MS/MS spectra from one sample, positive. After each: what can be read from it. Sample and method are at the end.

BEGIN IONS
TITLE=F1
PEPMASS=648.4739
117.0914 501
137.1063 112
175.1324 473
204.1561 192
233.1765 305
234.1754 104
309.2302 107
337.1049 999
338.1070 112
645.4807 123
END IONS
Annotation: Low-mass fragments fit 137.1063 C8H13N2+, 117.0914 C6H13O2+. Elutes at 468 s.

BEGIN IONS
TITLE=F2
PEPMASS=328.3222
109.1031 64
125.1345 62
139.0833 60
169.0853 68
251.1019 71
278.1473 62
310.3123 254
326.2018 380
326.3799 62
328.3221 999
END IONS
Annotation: Tentative composition C20H42NO2+. Elutes at 465 s.

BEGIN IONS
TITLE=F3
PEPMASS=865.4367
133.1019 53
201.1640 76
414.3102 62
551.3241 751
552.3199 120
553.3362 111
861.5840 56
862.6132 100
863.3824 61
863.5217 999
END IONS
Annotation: Low-mass fragments fit 133.1019 C10H13+. Elutes at 464 s.

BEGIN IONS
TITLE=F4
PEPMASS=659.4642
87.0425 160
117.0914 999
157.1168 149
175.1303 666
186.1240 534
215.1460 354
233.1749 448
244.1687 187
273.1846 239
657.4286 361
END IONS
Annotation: Low-mass fragments fit 117.0914 C6H13O2+. Elutes at 467 s.

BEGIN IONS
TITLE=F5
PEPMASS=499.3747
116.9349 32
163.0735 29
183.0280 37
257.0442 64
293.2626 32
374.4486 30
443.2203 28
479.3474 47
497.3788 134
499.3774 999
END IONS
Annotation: Tentative composition C30H52NaO4+. This scan alone may not settle the call. Elutes at 472 s.

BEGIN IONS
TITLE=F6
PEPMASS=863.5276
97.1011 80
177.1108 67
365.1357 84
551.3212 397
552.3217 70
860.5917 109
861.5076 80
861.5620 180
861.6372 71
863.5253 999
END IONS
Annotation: Low-mass fragments fit 97.1011 C7H13+. Elutes at 462 s.

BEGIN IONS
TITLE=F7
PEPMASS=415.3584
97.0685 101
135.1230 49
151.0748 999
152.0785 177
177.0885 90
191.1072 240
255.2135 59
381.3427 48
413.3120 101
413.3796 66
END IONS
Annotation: Tentative composition C28H47O2+. This scan alone may not settle the call. Confidence 0.78. Elutes at 465 s.
Structure candidates for C28H46O2 [M+H]+, most likely first: dehydro-gamma-tocopherol, Cc1c(O)cc2c(c1C)OC(C)(CCCC(C)CCCC(C)CCCC(C)C)C=C2, p=0.14; CC(=CCC1=C(C)C(=O)C(C)=CC1=O)CCCC(C)CCCC(C)CCCC(C)C, p=0.06; CC(C)=CCCC(C)CCCC(C)CCCC1(C)CCc2cc(O)c(C)c(C)c2O1, p=0.05; CC(C)=CCCC(C)CCCC(C)CCCC1(C)CCc2c(C)c(O)cc(C)c2O1, p=0.04; CC(=CCCC(C)CCCC1(C)CCc2cc(O)c(C)c(C)c2O1)CCCC(C)C, p=0.03; something else, p=0.68
Fragment ions: 151.0748 C9H11O2+; 191.1072 C12H15O2+

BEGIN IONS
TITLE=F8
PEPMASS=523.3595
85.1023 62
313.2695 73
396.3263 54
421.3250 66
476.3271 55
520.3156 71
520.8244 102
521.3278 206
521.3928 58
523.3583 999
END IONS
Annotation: The ion is C28H52NaO7+. This scan alone may not settle the call. Elutes at 461 s.

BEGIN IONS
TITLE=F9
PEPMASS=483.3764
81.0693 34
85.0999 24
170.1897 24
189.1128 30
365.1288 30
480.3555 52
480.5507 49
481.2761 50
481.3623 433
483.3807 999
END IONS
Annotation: Low-mass fragments fit 170.1897 C11H24N+, 81.0693 C6H9+. Elutes at 462 s.

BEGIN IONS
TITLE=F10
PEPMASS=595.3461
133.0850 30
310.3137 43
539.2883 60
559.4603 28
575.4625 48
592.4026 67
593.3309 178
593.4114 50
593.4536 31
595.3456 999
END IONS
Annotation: Tentative composition C30H52NaO10+. This ion alone may not settle the call. Elutes at 473 s.

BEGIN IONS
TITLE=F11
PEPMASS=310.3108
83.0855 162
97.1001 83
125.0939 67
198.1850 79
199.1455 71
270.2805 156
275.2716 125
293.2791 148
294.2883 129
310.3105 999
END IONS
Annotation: Tentative composition C20H40NO+. Elutes at 464 s.

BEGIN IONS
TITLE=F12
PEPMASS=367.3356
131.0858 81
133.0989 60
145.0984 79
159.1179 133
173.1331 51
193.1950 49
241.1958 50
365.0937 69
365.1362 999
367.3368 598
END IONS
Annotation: The ion is C27H43+. This scan alone may not settle the call. Much of the strong signal is not assigned to this ion. Elutes at 471 s.

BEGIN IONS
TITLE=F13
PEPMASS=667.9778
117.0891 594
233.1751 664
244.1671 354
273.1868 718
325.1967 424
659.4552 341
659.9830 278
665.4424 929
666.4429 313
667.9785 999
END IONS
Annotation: Unknown. Elutes at 469 s.

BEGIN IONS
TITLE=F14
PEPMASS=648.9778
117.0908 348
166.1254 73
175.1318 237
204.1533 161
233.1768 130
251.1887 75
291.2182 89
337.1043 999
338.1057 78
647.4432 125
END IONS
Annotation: No annotation. Elutes at 469 s.

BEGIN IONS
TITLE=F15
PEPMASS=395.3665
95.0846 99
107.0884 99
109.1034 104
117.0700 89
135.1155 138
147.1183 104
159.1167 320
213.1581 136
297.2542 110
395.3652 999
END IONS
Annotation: Tentative composition C29H47+. Elutes at 470 s.

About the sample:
Organism: Homo sapiens
MS platform: maXis
Material: feces
Dataset: Danone fermentation study
Tags: fecal, fermentation, fermented foods
